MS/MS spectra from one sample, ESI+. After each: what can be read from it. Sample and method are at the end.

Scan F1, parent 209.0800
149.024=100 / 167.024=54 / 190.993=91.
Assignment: Reads as calcium adduct ion (CaC5H17N2O4+). This scan alone may not settle the call. Confidence 0.73. Observed at 1471 s.

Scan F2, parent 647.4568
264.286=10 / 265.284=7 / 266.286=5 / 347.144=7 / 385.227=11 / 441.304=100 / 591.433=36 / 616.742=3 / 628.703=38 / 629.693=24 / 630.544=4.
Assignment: Best ion formula, uncertain: C42H64O3P+. This scan alone may not settle the call. Observed at 1485 s.

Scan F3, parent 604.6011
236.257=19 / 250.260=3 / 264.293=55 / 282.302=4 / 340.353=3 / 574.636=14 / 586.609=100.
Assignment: Best ion formula, uncertain: C40H78NO2+. This scan alone may not settle the call. Some main peaks are unassigned, so the spectrum may be mixed. Observed at 1474 s.

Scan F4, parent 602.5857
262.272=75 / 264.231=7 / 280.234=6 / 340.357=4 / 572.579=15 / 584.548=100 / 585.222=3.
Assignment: The ion is C40H76NO2+. This scan alone may not settle the call. Observed at 1418 s.

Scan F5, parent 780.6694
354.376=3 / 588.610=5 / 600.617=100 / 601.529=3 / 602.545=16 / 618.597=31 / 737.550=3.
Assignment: A weak lead: HexCer 41:1;O2, C47H91NO8, [M+H-H2O]+. Confidence 0.59. Observed at 1435 s.

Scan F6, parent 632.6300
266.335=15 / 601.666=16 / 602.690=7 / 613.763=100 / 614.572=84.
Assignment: Likely inorganic or metal-containing ion. Confidence 0.65. Observed at 1459 s.

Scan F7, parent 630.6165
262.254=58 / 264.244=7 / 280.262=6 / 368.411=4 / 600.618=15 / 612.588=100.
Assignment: Best ion formula, uncertain: C42H80NO2+. This scan alone may not settle the call. Observed at 1479 s.

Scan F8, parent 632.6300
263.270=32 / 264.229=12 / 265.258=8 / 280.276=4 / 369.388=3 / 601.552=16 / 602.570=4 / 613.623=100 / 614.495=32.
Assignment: The ion is C42H82NO2+. This scan alone may not settle the call. Some main peaks are unassigned, so the spectrum may be mixed. Observed at 1472 s.

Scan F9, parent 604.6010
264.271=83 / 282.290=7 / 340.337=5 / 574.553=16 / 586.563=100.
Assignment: The ion is C40H78NO2+. This scan alone may not settle the call. Observed at 1464 s.

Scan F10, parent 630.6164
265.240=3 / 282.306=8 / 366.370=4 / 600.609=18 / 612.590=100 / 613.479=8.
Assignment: Precursor loses CH2O to 600.609. Best ion formula, uncertain: C42H80NO2+. Another ion of the same compound would help confirm this. Observed at 1459 s.

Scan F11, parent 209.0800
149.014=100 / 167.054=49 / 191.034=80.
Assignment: Best ion formula, uncertain: C11H13O4+. Some main peaks are unassigned, so the spectrum may be mixed. Observed at 1427 s.

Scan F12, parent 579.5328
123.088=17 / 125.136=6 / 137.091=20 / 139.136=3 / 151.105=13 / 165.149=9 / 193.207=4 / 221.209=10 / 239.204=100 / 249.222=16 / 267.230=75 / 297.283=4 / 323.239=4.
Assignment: The ion is C37H71O4+. This scan alone may not settle the call. Observed at 1445 s.

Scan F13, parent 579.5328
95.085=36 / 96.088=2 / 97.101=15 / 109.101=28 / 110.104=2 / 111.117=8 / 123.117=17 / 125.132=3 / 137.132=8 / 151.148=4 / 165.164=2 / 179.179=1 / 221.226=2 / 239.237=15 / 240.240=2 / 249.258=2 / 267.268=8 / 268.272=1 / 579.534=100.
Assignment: Best ion formula, uncertain: C37H71O4+. Observed at 1445 s.

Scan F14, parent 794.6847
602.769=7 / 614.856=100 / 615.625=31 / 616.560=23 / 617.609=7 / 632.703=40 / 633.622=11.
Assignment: The ion is C48H92NO7+. This scan alone may not settle the call. Observed at 1460 s.

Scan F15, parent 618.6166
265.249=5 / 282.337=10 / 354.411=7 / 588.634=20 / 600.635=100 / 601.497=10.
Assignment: Best ion formula, uncertain: C41H80NO2+. This scan alone may not settle the call. Some main peaks are unassigned, so the spectrum may be mixed. Observed at 1487 s.

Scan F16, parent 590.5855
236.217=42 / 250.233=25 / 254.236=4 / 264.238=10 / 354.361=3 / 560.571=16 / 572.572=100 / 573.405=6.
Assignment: The ion is C39H76NO2+. This scan alone may not settle the call. Observed at 1444 s.

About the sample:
Species: Homo sapiens
Mass spectrometer: LTQ Velos ETD
This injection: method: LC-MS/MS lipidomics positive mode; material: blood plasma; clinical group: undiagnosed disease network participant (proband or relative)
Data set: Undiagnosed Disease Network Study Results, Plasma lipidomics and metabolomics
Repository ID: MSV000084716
